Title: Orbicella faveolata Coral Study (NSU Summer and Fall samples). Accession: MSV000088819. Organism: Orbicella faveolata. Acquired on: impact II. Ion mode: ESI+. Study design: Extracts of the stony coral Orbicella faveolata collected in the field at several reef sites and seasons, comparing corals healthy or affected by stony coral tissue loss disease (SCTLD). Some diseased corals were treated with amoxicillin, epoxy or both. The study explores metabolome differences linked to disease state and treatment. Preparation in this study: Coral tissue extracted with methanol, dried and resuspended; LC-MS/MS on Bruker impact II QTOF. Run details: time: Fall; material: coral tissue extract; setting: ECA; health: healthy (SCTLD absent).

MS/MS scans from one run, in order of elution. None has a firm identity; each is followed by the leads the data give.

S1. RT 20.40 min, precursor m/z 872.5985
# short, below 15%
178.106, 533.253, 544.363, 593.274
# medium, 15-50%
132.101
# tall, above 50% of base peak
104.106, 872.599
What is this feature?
Ion formula probably C54H82NO8+.
Fragment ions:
104.106 C5H14NO+
132.101 C6H14NO2+
178.106 C7H16NO4+
533.253 C32H37O7+
872.599 C54H82NO8+ (precursor)

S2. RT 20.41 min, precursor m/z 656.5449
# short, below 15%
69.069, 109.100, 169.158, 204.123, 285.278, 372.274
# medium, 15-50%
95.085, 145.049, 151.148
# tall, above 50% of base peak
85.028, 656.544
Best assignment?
Fragments with one fitting formula: 151.148 C11H19+, 109.100 C8H13+, 95.085 C7H11+, 85.028 C4H5O2+.

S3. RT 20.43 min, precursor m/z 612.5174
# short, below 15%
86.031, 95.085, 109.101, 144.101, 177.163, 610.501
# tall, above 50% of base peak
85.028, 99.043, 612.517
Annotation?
Formula candidates: C36H70NO6+ (score 0.88, explains 95%). Assuming C36H70NO6+: peaks explained: 177.163 C13H21+, 109.101 C8H13+, 99.043 C5H7O2+, 95.085 C7H11+, 85.028 C4H5O2+.

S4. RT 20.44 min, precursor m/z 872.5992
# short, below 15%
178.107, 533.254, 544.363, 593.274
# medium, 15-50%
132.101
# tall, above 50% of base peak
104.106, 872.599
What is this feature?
Ion formula probably C54H82NO8+.
Fragment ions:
104.106 C5H14NO+
132.101 C6H14NO2+
178.107 C7H16NO4+
872.599 C54H82NO8+ (precursor)

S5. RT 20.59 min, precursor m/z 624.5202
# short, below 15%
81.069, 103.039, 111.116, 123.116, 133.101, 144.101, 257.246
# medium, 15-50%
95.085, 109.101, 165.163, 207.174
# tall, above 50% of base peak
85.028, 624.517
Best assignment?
Formula candidates: C37H70NO6+ (score 0.60, explains 100%). Assuming C37H70NO6+: peaks explained: 257.246 C16H33O2+, 207.174 C14H23O+, 165.163 C12H21+, 133.101 C10H13+, 123.116 C9H15+, 111.116 C8H15+, 109.101 C8H13+, 103.039 C4H7O3+, 95.085 C7H11+, 85.028 C4H5O2+, 81.069 C6H9+.

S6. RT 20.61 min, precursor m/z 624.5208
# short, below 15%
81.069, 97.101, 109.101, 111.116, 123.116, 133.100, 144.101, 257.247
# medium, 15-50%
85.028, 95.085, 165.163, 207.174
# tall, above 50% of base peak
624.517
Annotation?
Fragments with one fitting formula: 165.163 C12H21+, 123.116 C9H15+, 109.101 C8H13+, 97.101 C7H13+, 95.085 C7H11+, 85.028 C4H5O2+, 81.069 C6H9+. Formula candidates: C37H70NO6+ (score 0.40, explains 100%).

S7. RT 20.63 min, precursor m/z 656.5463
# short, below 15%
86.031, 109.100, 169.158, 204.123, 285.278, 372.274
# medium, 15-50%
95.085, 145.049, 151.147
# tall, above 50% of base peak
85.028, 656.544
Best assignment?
Fragments with one fitting formula: 151.147 C11H19+, 109.100 C8H13+, 95.085 C7H11+, 85.028 C4H5O2+.

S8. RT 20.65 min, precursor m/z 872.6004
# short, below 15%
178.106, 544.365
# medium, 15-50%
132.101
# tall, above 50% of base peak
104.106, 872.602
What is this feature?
Ion formula probably C54H82NO8+.
Fragment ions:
104.106 C5H14NO+
132.101 C6H14NO2+
178.106 C7H16NO4+
872.602 C54H82NO8+ (precursor)

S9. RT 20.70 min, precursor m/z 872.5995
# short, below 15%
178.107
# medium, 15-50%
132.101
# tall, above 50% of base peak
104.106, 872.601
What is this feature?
Ion formula probably C54H82NO8+.
Fragment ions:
104.106 C5H14NO+
132.101 C6H14NO2+
178.107 C7H16NO4+
872.601 C54H82NO8+ (precursor)

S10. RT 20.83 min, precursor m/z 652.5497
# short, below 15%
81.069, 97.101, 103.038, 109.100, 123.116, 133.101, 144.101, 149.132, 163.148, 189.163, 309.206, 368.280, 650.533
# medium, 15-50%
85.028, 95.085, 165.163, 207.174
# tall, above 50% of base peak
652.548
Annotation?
Likely formula C39H74NO6 ([M]+, ion C39H74NO6+). This scan alone may not settle the call.
Fragment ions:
81.069 C6H9+
85.028 C4H5O2+
95.085 C7H11+
97.101 C7H13+
103.038 C4H7O3+
109.100 C8H13+
123.116 C9H15+
133.101 C10H13+
144.101 C7H14NO2+
149.132 C11H17+
163.148 C12H19+
165.163 C12H21+
189.163 C14H21+
207.174 C14H23O+
309.206 C18H29O4+
368.280 C21H38NO4+
652.548 C39H74NO6+ (precursor)

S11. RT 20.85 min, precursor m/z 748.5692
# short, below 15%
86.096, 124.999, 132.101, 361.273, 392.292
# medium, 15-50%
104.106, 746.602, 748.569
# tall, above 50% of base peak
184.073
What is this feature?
Fragments with one fitting formula: 104.106 C5H14NO+, 86.096 C5H12N+. Often a marker: 104.106 (choline); isomers are possible.

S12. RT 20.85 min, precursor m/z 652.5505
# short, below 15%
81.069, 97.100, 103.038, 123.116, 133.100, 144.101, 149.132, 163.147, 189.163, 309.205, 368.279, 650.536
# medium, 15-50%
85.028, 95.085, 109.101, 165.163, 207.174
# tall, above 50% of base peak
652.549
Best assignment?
Likely formula C39H74NO6 ([M]+, ion C39H74NO6+). This scan alone may not settle the call.
Fragment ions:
81.069 C6H9+
85.028 C4H5O2+
95.085 C7H11+
97.100 C7H13+
103.038 C4H7O3+
109.101 C8H13+
123.116 C9H15+
133.100 C10H13+
144.101 C7H14NO2+
149.132 C11H17+
163.147 C12H19+
165.163 C12H21+
189.163 C14H21+
207.174 C14H23O+
309.205 C18H29O4+
368.279 C21H38NO4+
652.549 C39H74NO6+ (precursor)

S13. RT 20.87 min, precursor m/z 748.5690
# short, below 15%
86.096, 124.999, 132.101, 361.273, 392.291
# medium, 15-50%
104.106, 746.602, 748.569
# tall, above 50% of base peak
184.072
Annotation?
Fragments with one fitting formula: 104.106 C5H14NO+, 86.096 C5H12N+. Often a marker: 104.106 (choline); isomers are possible.

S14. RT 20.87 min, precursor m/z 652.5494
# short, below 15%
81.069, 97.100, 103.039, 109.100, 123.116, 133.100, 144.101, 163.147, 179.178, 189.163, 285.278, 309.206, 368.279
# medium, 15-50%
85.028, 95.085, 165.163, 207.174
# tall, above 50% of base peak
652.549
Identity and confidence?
Likely formula C39H74NO6 ([M]+, ion C39H74NO6+). This scan alone may not settle the call.
Fragment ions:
81.069 C6H9+
85.028 C4H5O2+
95.085 C7H11+
97.100 C7H13+
103.039 C4H7O3+
109.100 C8H13+
123.116 C9H15+
133.100 C10H13+
144.101 C7H14NO2+
163.147 C12H19+
165.163 C12H21+
179.178 C13H23+
189.163 C14H21+
207.174 C14H23O+
285.278 C18H37O2+
309.206 C18H29O4+
368.279 C21H38NO4+
652.549 C39H74NO6+ (precursor)

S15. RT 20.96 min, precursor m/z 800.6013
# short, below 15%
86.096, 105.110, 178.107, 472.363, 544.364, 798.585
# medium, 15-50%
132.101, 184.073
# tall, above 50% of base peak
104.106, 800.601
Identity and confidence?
Ion formula probably C48H82NO8+.
Fragment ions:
86.096 C5H12N+
104.106 C5H14NO+
132.101 C6H14NO2+
178.107 C7H16NO4+
800.601 C48H82NO8+ (precursor)

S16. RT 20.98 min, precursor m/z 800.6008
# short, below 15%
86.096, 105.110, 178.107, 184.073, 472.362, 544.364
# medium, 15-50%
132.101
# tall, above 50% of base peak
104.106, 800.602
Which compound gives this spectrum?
Ion formula probably C48H82NO8+.
Fragment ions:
86.096 C5H12N+
104.106 C5H14NO+
132.101 C6H14NO2+
178.107 C7H16NO4+
800.602 C48H82NO8+ (precursor)

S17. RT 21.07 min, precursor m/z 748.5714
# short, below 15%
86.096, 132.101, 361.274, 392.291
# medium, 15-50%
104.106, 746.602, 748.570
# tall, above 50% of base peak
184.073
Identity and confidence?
Fragments with one fitting formula: 104.106 C5H14NO+, 86.096 C5H12N+. Often a marker: 104.106 (choline); isomers are possible.

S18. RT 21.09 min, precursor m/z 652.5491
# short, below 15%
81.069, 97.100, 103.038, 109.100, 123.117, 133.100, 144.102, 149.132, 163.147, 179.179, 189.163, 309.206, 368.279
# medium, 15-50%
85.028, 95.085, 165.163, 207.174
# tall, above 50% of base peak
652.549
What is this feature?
Likely formula C39H74NO6 ([M]+, ion C39H74NO6+). This scan alone may not settle the call.
Fragment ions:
81.069 C6H9+
85.028 C4H5O2+
95.085 C7H11+
97.100 C7H13+
103.038 C4H7O3+
109.100 C8H13+
123.117 C9H15+
133.100 C10H13+
144.102 C7H14NO2+
149.132 C11H17+
163.147 C12H19+
165.163 C12H21+
179.179 C13H23+
189.163 C14H21+
207.174 C14H23O+
309.206 C18H29O4+
368.279 C21H38NO4+
652.549 C39H74NO6+ (precursor)

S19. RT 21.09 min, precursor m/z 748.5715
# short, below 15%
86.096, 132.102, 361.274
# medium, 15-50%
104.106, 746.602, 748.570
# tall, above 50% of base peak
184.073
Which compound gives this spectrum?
Fragments with one fitting formula: 132.102 C6H14NO2+, 104.106 C5H14NO+, 86.096 C5H12N+. Often a marker: 104.106 (choline); isomers are possible.

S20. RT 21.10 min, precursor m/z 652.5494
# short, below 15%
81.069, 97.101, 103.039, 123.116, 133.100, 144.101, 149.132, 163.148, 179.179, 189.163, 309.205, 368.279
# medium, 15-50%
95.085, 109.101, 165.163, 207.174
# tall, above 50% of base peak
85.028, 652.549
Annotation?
Likely formula C39H74NO6 ([M]+, ion C39H74NO6+). This scan alone may not settle the call.
Fragment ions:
81.069 C6H9+
85.028 C4H5O2+
95.085 C7H11+
97.101 C7H13+
103.039 C4H7O3+
109.101 C8H13+
123.116 C9H15+
133.100 C10H13+
144.101 C7H14NO2+
149.132 C11H17+
163.148 C12H19+
165.163 C12H21+
179.179 C13H23+
189.163 C14H21+
207.174 C14H23O+
309.205 C18H29O4+
368.279 C21H38NO4+
652.549 C39H74NO6+ (precursor)

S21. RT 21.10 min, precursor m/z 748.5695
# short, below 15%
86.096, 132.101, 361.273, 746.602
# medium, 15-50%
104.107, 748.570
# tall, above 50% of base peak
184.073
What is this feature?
Fragments with one fitting formula: 104.107 C5H14NO+, 86.096 C5H12N+. Often a marker: 104.107 (choline); isomers are possible.

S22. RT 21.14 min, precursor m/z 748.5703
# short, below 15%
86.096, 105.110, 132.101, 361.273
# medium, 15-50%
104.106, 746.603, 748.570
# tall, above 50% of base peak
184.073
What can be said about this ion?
Fragments with one fitting formula: 104.106 C5H14NO+, 86.096 C5H12N+. Often a marker: 104.106 (choline); isomers are possible.

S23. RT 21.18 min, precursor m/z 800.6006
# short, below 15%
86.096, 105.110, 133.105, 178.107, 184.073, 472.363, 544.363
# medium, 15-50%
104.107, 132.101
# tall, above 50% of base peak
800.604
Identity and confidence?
Ion formula probably C48H82NO8+.
Fragment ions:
86.096 C5H12N+
104.107 C5H14NO+
132.101 C6H14NO2+
178.107 C7H16NO4+
472.363 C26H50NO6+
544.363 C32H50NO6+
800.604 C48H82NO8+ (precursor)

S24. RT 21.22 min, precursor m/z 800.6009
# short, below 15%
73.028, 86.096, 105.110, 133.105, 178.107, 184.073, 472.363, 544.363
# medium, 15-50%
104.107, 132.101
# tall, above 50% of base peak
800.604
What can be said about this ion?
Ion formula probably C48H82NO8+.
Fragment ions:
86.096 C5H12N+
104.107 C5H14NO+
132.101 C6H14NO2+
178.107 C7H16NO4+
472.363 C26H50NO6+
544.363 C32H50NO6+
800.604 C48H82NO8+ (precursor)

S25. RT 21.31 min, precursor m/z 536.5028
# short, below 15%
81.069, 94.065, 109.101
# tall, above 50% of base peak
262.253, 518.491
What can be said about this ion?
Tentatively the lipid Cer 34:2;O2 (C34H65NO3, [M+H]+).
Fragment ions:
81.069 C6H9+
94.065 C6H8N+
109.101 C8H13+
262.253 C18H32N+
518.491 C34H64NO2+
